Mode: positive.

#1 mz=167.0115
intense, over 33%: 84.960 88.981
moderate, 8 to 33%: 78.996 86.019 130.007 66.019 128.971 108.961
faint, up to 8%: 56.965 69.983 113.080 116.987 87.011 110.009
Reads as inorganic or metal-containing ion. Estimated probability 0.80. It comes off at 63 s.

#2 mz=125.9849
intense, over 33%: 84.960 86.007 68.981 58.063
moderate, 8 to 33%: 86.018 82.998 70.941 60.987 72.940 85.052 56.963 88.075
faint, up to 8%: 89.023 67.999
No formula scored well. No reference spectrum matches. It comes off at 107 s.

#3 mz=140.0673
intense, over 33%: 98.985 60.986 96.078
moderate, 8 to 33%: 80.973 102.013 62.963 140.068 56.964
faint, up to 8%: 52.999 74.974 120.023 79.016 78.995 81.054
Tentative composition C5H11NNaO2+. This spectrum alone may not be enough to confirm it. Some main peaks are unassigned, so the spectrum may be mixed. It comes off at 153 s.

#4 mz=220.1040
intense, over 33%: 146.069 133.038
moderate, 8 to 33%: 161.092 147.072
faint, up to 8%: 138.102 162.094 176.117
[M+Na]+ of C9H15N3O2; best candidate, uncertain: Hercynine, C[N+](C)(C)C(Cc1cnc[nH]1)C(=O)[O-]. Class: Carboxylic acids and derivatives. Estimated probability 0.57. It comes off at 158 s.
Assigned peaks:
  133.038: C5H6N2NaO+ (loss of C4H9NO)
  138.102: C7H12N3+ (loss of C2H3NaO2)
  146.069: C6H9N3Na+ (loss of C3H6O2)
Structure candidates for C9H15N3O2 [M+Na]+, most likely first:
  57% Hercynine, C[N+](C)(C)C(Cc1cnc[nH]1)C(=O)[O-]
  43% not listed

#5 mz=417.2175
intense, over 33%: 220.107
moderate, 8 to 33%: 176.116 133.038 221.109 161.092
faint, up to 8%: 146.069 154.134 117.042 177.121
Tentative composition C18H30N6NaO4+. Estimated probability 0.58. It comes off at 159 s.
Assigned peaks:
  133.038: C5H6N2NaO+
  146.069: C6H9N3Na+
  154.134: C8H16N3+
  161.092: C6H13N2O3+
  176.116: C8H15N3Na+
  220.107: C9H15N3NaO2+

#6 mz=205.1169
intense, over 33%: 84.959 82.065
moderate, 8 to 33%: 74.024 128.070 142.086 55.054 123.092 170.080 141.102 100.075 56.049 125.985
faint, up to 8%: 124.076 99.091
Ion C8H17N2O4+, likely [M+H]+ of C8H16N2O4; structure open. Class: Carboxylic acids and derivatives. Estimated probability 0.93. It comes off at 173 s.
Assigned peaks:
  55.054: C4H7+
  56.049: C3H6N+
  74.024: C2H4NO2+
  82.065: C5H8N+
  99.091: C5H11N2+
  100.075: C5H10NO+
  123.092: C7H11N2+ (loss of CH6O4)
  124.076: C7H10NO+ (loss of CH7NO3)
  128.070: C6H10NO2+ (loss of C2H7NO2)
  141.102: C7H13N2O+ (loss of CH2O2 + H2O)
  142.086: C7H12NO2+ (loss of CH5NO2)
  170.080: C8H12NO3+ (loss of H2O + NH3)

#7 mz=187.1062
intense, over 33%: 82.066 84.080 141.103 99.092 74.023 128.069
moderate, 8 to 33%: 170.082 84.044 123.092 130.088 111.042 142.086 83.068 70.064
Ion C8H15N2O3+, likely [M+H]+ of C8H14N2O3; structure open. Class: Carboxylic acids and derivatives. Estimated probability 0.80. It comes off at 174 s.
Assigned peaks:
  70.064: C4H8N+
  74.023: C2H4NO2+
  82.066: C5H8N+
  84.044: C4H6NO+
  84.080: C5H10N+
  99.092: C5H11N2+ (loss of C3H4O3)
  123.092: C7H11N2+ (loss of CH2O2 + H2O)
  141.103: C7H13N2O+ (loss of CH2O2)
  142.086: C7H12NO2+ (loss of CH3NO)
  170.082: C8H12NO3+ (loss of NH3)

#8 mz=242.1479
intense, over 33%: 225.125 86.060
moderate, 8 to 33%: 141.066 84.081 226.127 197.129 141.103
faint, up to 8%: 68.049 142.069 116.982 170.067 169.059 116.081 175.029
Precursor loses NH3 to 225.125. By mass alone: 141.066 C6H9N2O2+, 86.060 C4H8NO+, 84.081 C5H10N+. Often a marker: 84.081 (lysine or pipecolate immonium); isomers are possible. No formula scored well. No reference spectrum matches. It comes off at 181 s.

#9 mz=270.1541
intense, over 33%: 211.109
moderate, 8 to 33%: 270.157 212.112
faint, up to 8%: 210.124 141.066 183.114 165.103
The ion is C11H20N5O3+. A better scan would help confirm this. It comes off at 188 s.

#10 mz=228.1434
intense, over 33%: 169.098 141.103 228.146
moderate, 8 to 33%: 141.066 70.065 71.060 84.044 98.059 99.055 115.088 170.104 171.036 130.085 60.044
Ion C9H18N5O2+, likely [M+H]+ of C9H17N5O2; structure open. Class: Carboxylic acids and derivatives. A better scan would help confirm this. Estimated probability 0.93. It comes off at 189 s.
Assigned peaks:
  60.044: C2H6NO+
  70.065: C4H8N+
  71.060: C3H7N2+
  84.044: C4H6NO+
  98.059: C5H8NO+
  99.055: C4H7N2O+
  141.066: C6H9N2O2+ (loss of C3H9N3)
  141.103: C7H13N2O+ (loss of C2H5N3O)
  169.098: C8H13N2O2+ (loss of CH5N3)
  228.146: C9H18N5O2+ (precursor)
Structure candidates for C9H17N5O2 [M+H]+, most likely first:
  14% CC1NC(=O)C(CCCNC(=N)N)NC1=O (in silico)
  86% not listed

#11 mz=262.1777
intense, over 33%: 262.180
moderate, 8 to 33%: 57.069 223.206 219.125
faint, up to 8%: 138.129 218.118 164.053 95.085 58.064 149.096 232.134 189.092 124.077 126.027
Tentative composition C16H24NO2+. It comes off at 222 s.

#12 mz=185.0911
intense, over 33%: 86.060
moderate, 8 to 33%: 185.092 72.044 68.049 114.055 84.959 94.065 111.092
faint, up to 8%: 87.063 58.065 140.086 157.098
Ion C8H13N2O3+, likely [M+H]+ of C8H12N2O3; structure open. A better scan would help confirm this. Estimated probability 0.76. It comes off at 242 s.
Assigned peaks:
  58.065: C3H8N+
  68.049: C4H6N+
  72.044: C3H6NO+
  86.060: C4H8NO+ (loss of C4H5NO2)
  94.065: C6H8N+ (loss of C2H5NO3)
  111.092: C6H11N2+ (loss of C2H2O3)
  114.055: C5H8NO2+ (loss of C3H5NO)
  185.092: C8H13N2O3+ (precursor)
Structure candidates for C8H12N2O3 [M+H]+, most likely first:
  24% S,R,R-cyclo(Ala, OHPro), CC1N=C(O)C2CC(O)CN2C1=O
  76% not listed

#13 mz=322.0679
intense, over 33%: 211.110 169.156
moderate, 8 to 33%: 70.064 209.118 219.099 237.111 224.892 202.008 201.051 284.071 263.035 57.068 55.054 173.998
By mass alone: 70.064 C4H8N+, 55.054 C4H7+. Often a marker: 70.064 (proline immonium); isomers are possible. No formula scored well. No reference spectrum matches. It comes off at 255 s.

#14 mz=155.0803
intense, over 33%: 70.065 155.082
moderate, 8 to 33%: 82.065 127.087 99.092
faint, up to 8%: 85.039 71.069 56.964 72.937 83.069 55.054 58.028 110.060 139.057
Likely Cyclo-prolylglycine, O=C1NCC(=O)N2CCCC12 or a close isomer (C7H10N2O2, [M+H]+). Class: Carboxylic acids and derivatives. Estimated probability 0.89. It comes off at 308 s.
Assigned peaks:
  70.065: C4H8N+ (loss of C3H3NO2)
  82.065: C5H8N+ (loss of C2H3NO2)
  85.039: C3H5N2O+ (loss of C4H6O)
  99.092: C5H11N2+ (loss of C2O2)
  127.087: C6H11N2O+ (loss of CO)
  155.082: C7H11N2O2+ (precursor)
Structure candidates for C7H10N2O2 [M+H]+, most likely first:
  89% Cyclo-prolylglycine, O=C1NCC(=O)N2CCCC12
  11% not listed

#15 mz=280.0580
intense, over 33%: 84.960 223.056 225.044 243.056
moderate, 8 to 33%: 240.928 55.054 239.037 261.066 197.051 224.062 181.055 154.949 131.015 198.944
By mass alone: 55.054 C4H7+. No formula scored well. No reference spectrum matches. It comes off at 311 s.

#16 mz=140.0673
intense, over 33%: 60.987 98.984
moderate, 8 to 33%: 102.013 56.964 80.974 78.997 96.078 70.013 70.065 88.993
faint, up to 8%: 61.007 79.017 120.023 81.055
Tentative composition C5H11NNaO2+. This spectrum alone may not be enough to confirm it. Some main peaks are unassigned, so the spectrum may be mixed. It comes off at 311 s.

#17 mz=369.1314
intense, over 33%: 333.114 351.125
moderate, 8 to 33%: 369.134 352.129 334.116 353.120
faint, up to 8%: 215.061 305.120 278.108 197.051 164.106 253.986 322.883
Precursor loses H2O to 351.125, 2 H2O to 333.114. Candidate ion formulas, none certain: C19H18FN4O3+ (score 0.45, explains 58%). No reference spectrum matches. It comes off at 312 s.

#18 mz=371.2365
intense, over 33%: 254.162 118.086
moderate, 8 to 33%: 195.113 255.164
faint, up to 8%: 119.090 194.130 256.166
By mass alone: 118.086 C5H12NO2+. No formula scored well. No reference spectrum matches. It comes off at 331 s.

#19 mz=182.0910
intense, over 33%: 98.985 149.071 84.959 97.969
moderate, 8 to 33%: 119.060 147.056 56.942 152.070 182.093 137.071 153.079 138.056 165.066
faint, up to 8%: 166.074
Ion C8H12N3O2+, likely [M+H]+ of C8H11N3O2; structure open. Some main peaks are unassigned, so the spectrum may be mixed. It comes off at 347 s.

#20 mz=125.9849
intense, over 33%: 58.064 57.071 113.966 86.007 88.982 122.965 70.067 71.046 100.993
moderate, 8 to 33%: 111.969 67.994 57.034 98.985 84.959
No formula scored well. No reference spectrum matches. It comes off at 406 s.

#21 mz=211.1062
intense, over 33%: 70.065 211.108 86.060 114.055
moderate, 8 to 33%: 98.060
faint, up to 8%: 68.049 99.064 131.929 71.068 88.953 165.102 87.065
Tentatively Cyclic-Pro-hyp, O=C1C2CC(O)CN2C(=O)C2CCCN12 or a related isomer (C10H14N2O3, [M+H]+). Class: Carboxylic acids and derivatives. Estimated probability 0.60. It comes off at 421 s.
Assigned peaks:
  68.049: C4H6N+
  70.065: C4H8N+
  86.060: C4H8NO+
  98.060: C5H8NO+
  114.055: C5H8NO2+ (loss of C5H7NO)
  211.108: C10H15N2O3+ (precursor)
Structure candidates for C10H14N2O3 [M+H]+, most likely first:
  60% Cyclic-Pro-hyp, O=C1C2CC(O)CN2C(=O)C2CCCN12
  40% not listed

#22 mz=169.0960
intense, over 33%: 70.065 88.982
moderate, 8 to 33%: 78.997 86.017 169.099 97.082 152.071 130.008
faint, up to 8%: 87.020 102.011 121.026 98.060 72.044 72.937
Ion C8H13N2O2+, likely [M+H]+ of C8H12N2O2; structure open. Some main peaks are unassigned, so the spectrum may be mixed. It comes off at 451 s.

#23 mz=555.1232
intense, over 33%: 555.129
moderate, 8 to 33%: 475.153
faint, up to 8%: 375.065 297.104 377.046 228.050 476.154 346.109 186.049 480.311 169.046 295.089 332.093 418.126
Ion C18H32N2NaO12S2+, likely [M+Na]+ of C18H32N2O12S2; structure open. Class: Organooxygen compounds. Another ion of the same compound would help confirm this. Estimated probability 0.79. It comes off at 485 s.

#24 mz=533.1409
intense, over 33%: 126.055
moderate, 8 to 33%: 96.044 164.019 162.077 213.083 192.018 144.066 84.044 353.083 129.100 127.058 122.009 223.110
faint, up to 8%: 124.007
Ion C18H33N2O12S2+, likely [M+H]+ of C18H32N2O12S2; structure open. Class: Organooxygen compounds. Estimated probability 0.85. It comes off at 488 s.
Assigned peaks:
  84.044: C4H6NO+
  96.044: C5H6NO+
  124.007: C2H6NO3S+
  126.055: C6H8NO2+
  144.066: C6H10NO3+
  162.077: C6H12NO4+
  223.110: C8H19N2O3S+
  353.083: C12H21N2O6S2+
Structure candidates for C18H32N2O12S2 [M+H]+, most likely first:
  19% CSSCC(NC(C)=O)C(=O)NC1C(OC2C(O)C(O)C(O)C(O)C2O)OC(CO)C(O)C1O (in silico)
  81% not listed

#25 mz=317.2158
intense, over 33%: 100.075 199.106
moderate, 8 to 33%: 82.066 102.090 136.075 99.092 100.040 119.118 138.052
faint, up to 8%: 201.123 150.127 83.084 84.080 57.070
Ion C14H29N4O4+, likely [M+H]+ of C14H28N4O4; structure open. A better scan would help confirm this. Estimated probability 0.82. It comes off at 518 s.
Assigned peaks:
  57.070: C4H9+
  82.066: C5H8N+
  99.092: C5H11N2+
  100.040: C4H6NO2+
  100.075: C5H10NO+
  119.118: C5H15N2O+
  136.075: C8H10NO+
  150.127: C10H16N+
  201.123: C9H17N2O3+
Structure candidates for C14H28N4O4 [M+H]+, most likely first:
  18% NCCCCCN(O)C(=O)CCC(=O)NCCCCC=NO (in silico)
  82% not listed

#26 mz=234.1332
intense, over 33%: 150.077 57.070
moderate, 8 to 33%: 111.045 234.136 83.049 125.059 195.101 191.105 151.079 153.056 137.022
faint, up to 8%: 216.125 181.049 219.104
Tentative composition C11H16N5O+. Estimated probability 0.58. It comes off at 523 s.
Assigned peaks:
  57.070: C4H9+
  83.049: C5H7O+
  150.077: C6H8N5+ (loss of C5H8O)
  216.125: C11H14N5+ (loss of H2O)
  234.136: C11H16N5O+ (precursor)

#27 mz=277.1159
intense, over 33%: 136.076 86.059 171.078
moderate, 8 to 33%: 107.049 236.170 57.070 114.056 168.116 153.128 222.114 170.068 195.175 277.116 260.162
Ion C14H17N2O4+, likely [M+H]+ of C14H16N2O4; structure open. Class: Carboxylic acids and derivatives. Estimated probability 0.83. It comes off at 531 s.
Assigned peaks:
  57.070: C4H9+
  86.059: C4H8NO+
  107.049: C7H7O+
  114.056: C5H8NO2+
  136.076: C8H10NO+
  170.068: C7H10N2O3+•
  277.116: C14H17N2O4+ (precursor)
Structure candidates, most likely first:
  38% cyclo(3-Hydroxy-Pro-Tyr), O=C1NC(Cc2ccc(O)cc2)C(=O)N2CC(O)CC12 as [M+H]+
  4% YHP dipeptide, NC(Cc1ccc(O)cc1)C(=O)N1CC(O)CC1C(=O)O as [M+H-H2O]+
  58% not listed

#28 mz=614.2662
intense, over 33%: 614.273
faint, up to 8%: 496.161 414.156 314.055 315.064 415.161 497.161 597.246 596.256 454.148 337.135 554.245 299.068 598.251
Precursor loses NH3 to 597.246. Candidate ion formulas, none certain: C31H40N3O10+ (score 0.22, explains 87%). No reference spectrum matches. It comes off at 536 s.

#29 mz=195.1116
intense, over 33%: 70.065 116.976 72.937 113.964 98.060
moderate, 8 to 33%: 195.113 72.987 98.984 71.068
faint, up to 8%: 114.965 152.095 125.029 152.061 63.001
Tentative composition C10H15N2O2+. Some main peaks are unassigned, so the spectrum may be mixed. It comes off at 536 s.

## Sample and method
Source: Streptomyces sp.
Study design: An endophytic Streptomyces strain from Citrus was cultured in two media and analysed by LC-MS for molecular networking. Culture broth (Meio) and mycelium (Micelio) extracts, some with XAD resin, were compared.
Strain: CBMAI 2043
Extract: XAD resin adsorption
Material: culture broth
Study: Endophytic Streptomyces sp. CBMAI 2043
Accession: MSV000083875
